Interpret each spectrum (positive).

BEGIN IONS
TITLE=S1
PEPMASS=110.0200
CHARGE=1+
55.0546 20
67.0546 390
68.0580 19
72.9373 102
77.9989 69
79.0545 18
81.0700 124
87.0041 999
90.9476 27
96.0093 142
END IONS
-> Reads as magnesium adduct ion (MgC2H4N3O+). A better scan would help confirm this. (p = 0.90). RT = 5.1 min

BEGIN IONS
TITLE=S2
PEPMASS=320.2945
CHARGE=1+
53.8945 36
70.9572 39
80.0495 294 C5H6N+
138.0771 43
166.8773 37
225.1619 37
320.2945 999 C21H38NO+ (precursor)
END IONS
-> Ion formula probably C21H38NO+. Class: Pyridines and derivatives. (p = 0.72). RT = 5.1 min

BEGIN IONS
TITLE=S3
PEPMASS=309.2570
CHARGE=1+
81.0701 97 C6H9+
95.0858 93 C7H11+
105.0698 79 C8H9+
107.0856 91 C8H11+
119.0857 70 C9H11+
159.1169 73 C12H15+
161.1320 107 C12H17+
277.2145 105
283.1558 71
309.2573 999 C23H33+ (precursor)
END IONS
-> Ion formula probably C23H33+. (p = 0.80). RT = 5.1 min.
Structure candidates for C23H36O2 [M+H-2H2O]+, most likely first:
  0.13 Dimepregnen, CC(=O)C1C(C)CC2C3CC(C)C4=CC(O)CCC4(C)C3CCC21C
  0.87 not listed

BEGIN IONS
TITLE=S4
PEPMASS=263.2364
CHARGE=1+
67.0546 284 C5H7+
79.0542 117 C6H7+
81.0700 555 C6H9+
93.0699 123 C7H9+
95.0855 569 C7H11+
109.1012 348 C8H13+
121.1011 330 C9H13+
135.1168 329 C10H15+
245.2265 358 C18H29+ loss of H2O
263.2368 999 C18H31O+ (precursor)
END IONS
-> The ion is C18H31O+. (p = 1.00). RT = 5.2 min

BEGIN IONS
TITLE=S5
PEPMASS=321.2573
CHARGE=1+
81.0700 69 C6H9+
95.0854 150 C7H11+
105.0701 51 C8H9+
107.0856 49 C8H11+
109.1014 55 C8H13+
143.0858 43 C11H11+
211.1486 49 C16H19+
225.1637 62 C17H21+ loss of C7H12
265.1940 52
321.2585 999 C24H33+ (precursor)
END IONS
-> Ion formula probably C24H33+. (p = 0.65). RT = 5.2 min

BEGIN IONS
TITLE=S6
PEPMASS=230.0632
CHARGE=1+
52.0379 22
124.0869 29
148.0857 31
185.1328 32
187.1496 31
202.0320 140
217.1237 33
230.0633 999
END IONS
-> The ion is C13H12NOS+. A better scan would help confirm this. RT = 5.2 min

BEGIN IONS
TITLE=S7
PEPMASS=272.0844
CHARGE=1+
52.0166 54
84.9599 93
254.2491 118
257.0615 518 C13H11N3OS+•
272.0854 999 C14H14N3OS+ (precursor)
END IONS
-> Likely formula C14H13N3OS ([M+H]+, ion C14H14N3OS+). A better scan would help confirm this. (p = 0.76). RT = 5.3 min.
Structure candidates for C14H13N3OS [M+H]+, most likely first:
  0.16 COc1cc(SC)ccc1-c1nc2ncccc2[nH]1
  0.04 COc1cc(SC)ccc1-c1nc2ccncc2[nH]1
  0.03 COc1c(-c2nc3ccncc3[nH]2)ccc(C)c1S
  0.77 not listed

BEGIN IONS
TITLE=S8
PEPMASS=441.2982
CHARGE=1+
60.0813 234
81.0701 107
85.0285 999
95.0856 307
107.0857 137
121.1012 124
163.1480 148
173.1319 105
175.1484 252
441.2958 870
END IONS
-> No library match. No formula scored well. By mass alone: 173.1319 C13H17+, 163.1480 C12H19+, 121.1012 C9H13+, 107.0857 C8H11+, 95.0856 C7H11+, 85.0285 C4H5O2+, 81.0701 C6H9+, 60.0813 C3H10N+. RT = 5.3 min

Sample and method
Species: Mus musculus
Acquired on: Q Exactive
Strain: C57BL/6N
Time: day -1
Treatment: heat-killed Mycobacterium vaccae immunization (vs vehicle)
Latitude and longitude as deposited: 40.10 N, 107.25 W
Method: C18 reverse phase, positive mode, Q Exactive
Material: feces
Setting: normal light:dark cycle
Social defeat: SD
Study: ONR Primary - Stool
